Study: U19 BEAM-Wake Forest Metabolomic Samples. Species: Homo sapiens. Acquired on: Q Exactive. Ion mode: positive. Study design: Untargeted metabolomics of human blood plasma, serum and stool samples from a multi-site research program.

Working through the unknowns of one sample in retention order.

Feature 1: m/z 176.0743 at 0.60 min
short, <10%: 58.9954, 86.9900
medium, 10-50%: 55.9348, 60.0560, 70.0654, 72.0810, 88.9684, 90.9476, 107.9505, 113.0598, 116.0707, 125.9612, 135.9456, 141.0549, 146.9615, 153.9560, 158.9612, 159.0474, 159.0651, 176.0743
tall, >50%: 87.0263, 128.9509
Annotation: Likely formula C7H13NO2S ([M+H]+, ion C7H14NO2S+).

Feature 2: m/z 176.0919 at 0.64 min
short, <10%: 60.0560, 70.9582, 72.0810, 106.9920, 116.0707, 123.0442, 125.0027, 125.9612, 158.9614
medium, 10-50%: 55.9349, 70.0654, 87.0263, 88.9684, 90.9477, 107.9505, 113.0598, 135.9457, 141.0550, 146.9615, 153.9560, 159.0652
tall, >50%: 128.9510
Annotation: Ion formula probably C7H14NO4+. Much of the strong signal is not assigned to this ion.

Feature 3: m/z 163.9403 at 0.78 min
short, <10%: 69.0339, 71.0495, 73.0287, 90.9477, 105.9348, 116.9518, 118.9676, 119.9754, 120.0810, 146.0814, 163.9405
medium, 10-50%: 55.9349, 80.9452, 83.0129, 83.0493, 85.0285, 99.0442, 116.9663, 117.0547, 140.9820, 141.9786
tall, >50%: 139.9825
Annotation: Reads as inorganic or metal-containing ion.

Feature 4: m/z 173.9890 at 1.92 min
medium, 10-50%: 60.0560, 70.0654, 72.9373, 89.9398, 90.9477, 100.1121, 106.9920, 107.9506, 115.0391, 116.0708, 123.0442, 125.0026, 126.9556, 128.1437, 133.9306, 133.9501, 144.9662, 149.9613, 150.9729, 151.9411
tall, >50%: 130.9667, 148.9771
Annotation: Unknown.

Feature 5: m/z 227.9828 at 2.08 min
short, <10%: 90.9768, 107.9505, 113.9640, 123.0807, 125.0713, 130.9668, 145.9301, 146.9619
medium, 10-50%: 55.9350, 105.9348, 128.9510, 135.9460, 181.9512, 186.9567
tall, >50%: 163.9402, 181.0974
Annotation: Reads as inorganic or metal-containing ion.

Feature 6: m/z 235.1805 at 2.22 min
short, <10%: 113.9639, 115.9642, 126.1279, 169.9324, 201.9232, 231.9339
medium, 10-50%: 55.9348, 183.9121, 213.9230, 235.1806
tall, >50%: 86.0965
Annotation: Ion formula probably C14H23N2O+.
Peak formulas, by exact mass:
- 235.1806 precursor
- 126.1279 C8H16N+ loss of C6H7NO
- 86.0965 C5H12N+ loss of C9H11NO

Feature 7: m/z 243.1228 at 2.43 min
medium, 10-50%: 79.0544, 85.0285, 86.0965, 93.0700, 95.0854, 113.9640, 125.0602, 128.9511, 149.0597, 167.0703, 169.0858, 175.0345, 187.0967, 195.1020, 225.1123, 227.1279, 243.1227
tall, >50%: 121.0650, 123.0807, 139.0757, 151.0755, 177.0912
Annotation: Mass differences fit H2O to 225.1123. Fragments with one fitting formula: 151.0755 C9H11O2+, 139.0757 C8H11O2+, 125.0602 C7H9O2+, 123.0807 C8H11O+, 121.0650 C8H9O+, 95.0854 C7H11+, 93.0700 C7H9+, 86.0965 C5H12N+, 85.0285 C4H5O2+, 79.0544 C6H7+.

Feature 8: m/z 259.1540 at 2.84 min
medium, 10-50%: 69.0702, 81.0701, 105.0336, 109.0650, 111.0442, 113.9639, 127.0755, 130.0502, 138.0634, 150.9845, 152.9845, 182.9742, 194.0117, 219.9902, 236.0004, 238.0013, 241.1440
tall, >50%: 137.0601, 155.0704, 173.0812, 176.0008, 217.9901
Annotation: Likely formula C13H22O5 ([M+H]+, ion C13H23O5+).
Peak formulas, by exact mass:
- 241.1440 C13H21O4+ loss of H2O
- 173.0812 C8H13O4+ loss of C5H10O
- 155.0704 C8H11O3+ loss of C5H12O2
- 137.0601 C8H9O2+ loss of C5H14O3
- 127.0755 C7H11O2+ loss of C6H12O3
- 111.0442 C6H7O2+ loss of C7H16O3
- 109.0650 C7H9O+ loss of C6H14O4
- 105.0336 C7H5O+ loss of C6H18O4
- 81.0701 C6H9+ loss of C7H14O5
- 69.0702 C5H9+ loss of C8H14O5

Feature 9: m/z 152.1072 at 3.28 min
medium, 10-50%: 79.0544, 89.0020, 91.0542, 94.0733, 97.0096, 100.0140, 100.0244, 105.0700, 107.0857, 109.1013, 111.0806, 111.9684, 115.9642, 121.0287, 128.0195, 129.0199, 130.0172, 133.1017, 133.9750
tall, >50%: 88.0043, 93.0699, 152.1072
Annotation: Ion formula C9H14NO+; adduct and structure open.

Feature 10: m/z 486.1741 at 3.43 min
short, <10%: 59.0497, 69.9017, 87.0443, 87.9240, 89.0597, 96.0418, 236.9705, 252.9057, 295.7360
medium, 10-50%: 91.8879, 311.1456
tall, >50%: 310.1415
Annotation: Ion formula probably C23H29NNaO9+.
Peak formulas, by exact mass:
- 310.1415 C17H21NNaO3+ loss of C6H8O6
- 96.0418 C3H7NNaO+
- 89.0597 C4H9O2+
- 87.0443 C4H7O2+
- 59.0497 C3H7O+

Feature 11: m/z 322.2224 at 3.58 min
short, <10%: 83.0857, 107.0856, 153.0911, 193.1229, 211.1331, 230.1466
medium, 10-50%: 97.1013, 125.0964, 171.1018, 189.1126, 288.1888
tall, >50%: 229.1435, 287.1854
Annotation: Tentatively bis(3-hydroxypropyl) nonanedioate, O=C(CCCCCCCC(=O)OCCCO)OCCCO or a related isomer (C15H28O6, [M+NH4]+).
Candidates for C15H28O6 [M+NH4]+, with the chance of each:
- bis(3-hydroxypropyl) nonanedioate, O=C(CCCCCCCC(=O)OCCCO)OCCCO (41%)
- bis(2-hydroxypropyl) nonanedioate, CC(O)COC(=O)CCCCCCCC(=O)OCC(C)O (11%)
- other (48%)
Peak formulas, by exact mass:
- 287.1854 C15H27O5+ loss of H2O + NH3
- 229.1435 C12H21O4+ loss of C3H11NO2
- 211.1331 C12H19O3+ loss of C3H13NO3
- 193.1229 C12H17O2+ loss of C3H15NO4
- 189.1126 C9H17O4+ loss of C6H15NO2
- 171.1018 C9H15O3+ loss of C6H17NO3
- 153.0911 C9H13O2+ loss of C6H19NO4
- 125.0964 C8H13O+ loss of C7H19NO5
- 107.0856 C8H11+
- 97.1013 C7H13+
- 83.0857 C6H11+

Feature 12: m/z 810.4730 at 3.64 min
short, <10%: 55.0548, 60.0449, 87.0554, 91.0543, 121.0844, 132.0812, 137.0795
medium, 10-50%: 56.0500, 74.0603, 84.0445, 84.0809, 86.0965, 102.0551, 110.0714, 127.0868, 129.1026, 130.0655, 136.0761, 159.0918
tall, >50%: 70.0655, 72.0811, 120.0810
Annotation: Fragments with one fitting formula: 159.0918 C10H11N2+, 136.0761 C8H10NO+, 132.0812 C9H10N+, 130.0655 C9H8N+, 129.1026 C6H13N2O+, 127.0868 C6H11N2O+, 120.0810 C8H10N+, 110.0714 C5H8N3+, 102.0551 C4H8NO2+, 91.0543 C7H7+, 87.0554 C3H7N2O+, 86.0965 C5H12N+, 84.0809 C5H10N+, 84.0445 C4H6NO+, 74.0603 C3H8NO+, 72.0811 C4H10N+, 70.0655 C4H8N+, 60.0449 C2H6NO+, 56.0500 C3H6N+, 55.0548 C4H7+.

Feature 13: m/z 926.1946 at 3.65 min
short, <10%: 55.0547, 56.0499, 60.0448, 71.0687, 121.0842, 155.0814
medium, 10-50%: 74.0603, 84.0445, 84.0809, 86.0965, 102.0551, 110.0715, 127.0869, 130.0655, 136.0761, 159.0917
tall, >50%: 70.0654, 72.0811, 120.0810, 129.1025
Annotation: Fragments with one fitting formula: 159.0917 C10H11N2+, 136.0761 C8H10NO+, 130.0655 C9H8N+, 129.1025 C6H13N2O+, 127.0869 C6H11N2O+, 120.0810 C8H10N+, 110.0715 C5H8N3+, 102.0551 C4H8NO2+, 86.0965 C5H12N+, 84.0809 C5H10N+, 84.0445 C4H6NO+, 74.0603 C3H8NO+, 72.0811 C4H10N+, 70.0654 C4H8N+, 60.0448 C2H6NO+, 56.0499 C3H6N+, 55.0547 C4H7+.

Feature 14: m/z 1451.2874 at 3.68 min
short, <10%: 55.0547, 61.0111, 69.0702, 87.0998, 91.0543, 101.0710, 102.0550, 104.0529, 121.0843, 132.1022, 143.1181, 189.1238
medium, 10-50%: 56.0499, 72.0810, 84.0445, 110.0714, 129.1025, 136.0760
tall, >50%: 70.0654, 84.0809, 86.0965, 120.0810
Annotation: Fragments with one fitting formula: 143.1181 C7H15N2O+, 136.0760 C8H10NO+, 132.1022 C6H14NO2+, 129.1025 C6H13N2O+, 120.0810 C8H10N+, 110.0714 C5H8N3+, 102.0550 C4H8NO2+, 101.0710 C4H9N2O+, 91.0543 C7H7+, 86.0965 C5H12N+, 84.0809 C5H10N+, 84.0445 C4H6NO+, 72.0810 C4H10N+, 70.0654 C4H8N+, 56.0499 C3H6N+, 55.0547 C4H7+.

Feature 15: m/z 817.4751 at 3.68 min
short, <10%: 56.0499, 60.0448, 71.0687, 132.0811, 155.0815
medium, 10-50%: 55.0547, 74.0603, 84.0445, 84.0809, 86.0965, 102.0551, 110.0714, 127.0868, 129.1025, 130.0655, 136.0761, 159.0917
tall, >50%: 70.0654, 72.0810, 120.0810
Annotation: Fragments with one fitting formula: 159.0917 C10H11N2+, 155.0815 C7H11N2O2+, 136.0761 C8H10NO+, 132.0811 C9H10N+, 130.0655 C9H8N+, 129.1025 C6H13N2O+, 127.0868 C6H11N2O+, 120.0810 C8H10N+, 110.0714 C5H8N3+, 102.0551 C4H8NO2+, 86.0965 C5H12N+, 84.0809 C5H10N+, 84.0445 C4H6NO+, 74.0603 C3H8NO+, 72.0810 C4H10N+, 70.0654 C4H8N+, 60.0448 C2H6NO+, 56.0499 C3H6N+, 55.0547 C4H7+.

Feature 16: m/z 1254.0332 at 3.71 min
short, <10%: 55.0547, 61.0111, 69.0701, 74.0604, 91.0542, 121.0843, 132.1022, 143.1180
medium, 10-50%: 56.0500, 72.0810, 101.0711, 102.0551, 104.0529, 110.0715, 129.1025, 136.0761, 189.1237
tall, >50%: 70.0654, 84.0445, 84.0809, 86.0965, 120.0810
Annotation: Fragments with one fitting formula: 143.1180 C7H15N2O+, 136.0761 C8H10NO+, 132.1022 C6H14NO2+, 129.1025 C6H13N2O+, 120.0810 C8H10N+, 110.0715 C5H8N3+, 102.0551 C4H8NO2+, 101.0711 C4H9N2O+, 91.0542 C7H7+, 86.0965 C5H12N+, 84.0809 C5H10N+, 84.0445 C4H6NO+, 72.0810 C4H10N+, 70.0654 C4H8N+, 56.0500 C3H6N+, 55.0547 C4H7+.

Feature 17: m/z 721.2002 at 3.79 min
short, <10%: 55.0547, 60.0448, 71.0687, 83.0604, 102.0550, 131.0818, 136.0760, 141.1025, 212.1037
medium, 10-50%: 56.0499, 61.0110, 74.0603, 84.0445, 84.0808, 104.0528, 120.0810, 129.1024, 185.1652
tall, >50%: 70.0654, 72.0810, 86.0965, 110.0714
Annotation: Fragments with one fitting formula: 141.1025 C7H13N2O+, 136.0760 C8H10NO+, 131.0818 C5H11N2O2+, 129.1024 C6H13N2O+, 120.0810 C8H10N+, 110.0714 C5H8N3+, 102.0550 C4H8NO2+, 86.0965 C5H12N+, 84.0808 C5H10N+, 84.0445 C4H6NO+, 83.0604 C4H7N2+, 74.0603 C3H8NO+, 72.0810 C4H10N+, 70.0654 C4H8N+, 60.0448 C2H6NO+, 56.0499 C3H6N+, 55.0547 C4H7+. Formula candidates: C35H37N4O9S2+ 0.12.

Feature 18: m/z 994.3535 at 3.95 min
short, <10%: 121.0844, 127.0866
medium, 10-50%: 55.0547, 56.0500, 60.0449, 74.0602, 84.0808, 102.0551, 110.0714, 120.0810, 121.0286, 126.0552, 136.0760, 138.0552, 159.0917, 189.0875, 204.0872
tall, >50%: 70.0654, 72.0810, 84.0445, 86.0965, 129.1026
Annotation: Fragments with one fitting formula: 159.0917 C10H11N2+, 138.0552 C7H8NO2+, 136.0760 C8H10NO+, 129.1026 C6H13N2O+, 127.0866 C6H11N2O+, 126.0552 C6H8NO2+, 120.0810 C8H10N+, 110.0714 C5H8N3+, 102.0551 C4H8NO2+, 86.0965 C5H12N+, 84.0808 C5H10N+, 84.0445 C4H6NO+, 74.0602 C3H8NO+, 72.0810 C4H10N+, 70.0654 C4H8N+, 60.0449 C2H6NO+, 56.0500 C3H6N+, 55.0547 C4H7+.

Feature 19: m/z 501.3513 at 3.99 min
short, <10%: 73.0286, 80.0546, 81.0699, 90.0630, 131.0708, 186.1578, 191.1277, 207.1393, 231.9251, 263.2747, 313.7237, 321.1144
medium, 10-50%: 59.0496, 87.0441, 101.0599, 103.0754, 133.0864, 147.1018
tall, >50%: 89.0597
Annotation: Fragments with one fitting formula: 147.1018 C7H15O3+, 133.0864 C6H13O3+, 131.0708 C6H11O3+, 103.0754 C5H11O2+, 101.0599 C5H9O2+, 89.0597 C4H9O2+, 87.0441 C4H7O2+, 73.0286 C3H5O2+, 59.0496 C3H7O+.

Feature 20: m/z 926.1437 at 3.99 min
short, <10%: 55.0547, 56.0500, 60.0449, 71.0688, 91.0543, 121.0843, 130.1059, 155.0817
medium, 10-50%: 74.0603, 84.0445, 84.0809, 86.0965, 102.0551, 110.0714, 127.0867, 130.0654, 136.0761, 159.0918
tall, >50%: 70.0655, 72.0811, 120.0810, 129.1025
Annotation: Fragments with one fitting formula: 159.0918 C10H11N2+, 155.0817 C7H11N2O2+, 136.0761 C8H10NO+, 130.0654 C9H8N+, 129.1025 C6H13N2O+, 127.0867 C6H11N2O+, 120.0810 C8H10N+, 110.0714 C5H8N3+, 102.0551 C4H8NO2+, 86.0965 C5H12N+, 84.0809 C5H10N+, 84.0445 C4H6NO+, 74.0603 C3H8NO+, 72.0811 C4H10N+, 70.0655 C4H8N+, 60.0449 C2H6NO+, 56.0500 C3H6N+, 55.0547 C4H7+.

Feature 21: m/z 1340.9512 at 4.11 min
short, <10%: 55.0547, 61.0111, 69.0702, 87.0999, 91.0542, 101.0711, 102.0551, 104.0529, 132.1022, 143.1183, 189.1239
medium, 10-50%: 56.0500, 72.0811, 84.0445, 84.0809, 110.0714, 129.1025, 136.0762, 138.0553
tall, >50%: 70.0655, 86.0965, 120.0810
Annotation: Fragments with one fitting formula: 143.1183 C7H15N2O+, 138.0553 C7H8NO2+, 136.0762 C8H10NO+, 132.1022 C6H14NO2+, 129.1025 C6H13N2O+, 120.0810 C8H10N+, 110.0714 C5H8N3+, 102.0551 C4H8NO2+, 101.0711 C4H9N2O+, 86.0965 C5H12N+, 84.0809 C5H10N+, 84.0445 C4H6NO+, 72.0811 C4H10N+, 70.0655 C4H8N+, 56.0500 C3H6N+, 55.0547 C4H7+.

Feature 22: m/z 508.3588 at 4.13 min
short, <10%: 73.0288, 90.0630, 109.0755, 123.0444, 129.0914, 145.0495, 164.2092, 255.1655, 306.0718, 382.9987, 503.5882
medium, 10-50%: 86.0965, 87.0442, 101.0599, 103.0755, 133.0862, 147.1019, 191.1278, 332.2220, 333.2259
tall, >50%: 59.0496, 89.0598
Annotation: Fragments with one fitting formula: 147.1019 C7H15O3+, 145.0495 C6H9O4+, 133.0862 C6H13O3+, 129.0914 C7H13O2+, 123.0444 C7H7O2+, 103.0755 C5H11O2+, 101.0599 C5H9O2+, 89.0598 C4H9O2+, 87.0442 C4H7O2+, 86.0965 C5H12N+, 73.0288 C3H5O2+, 59.0496 C3H7O+.
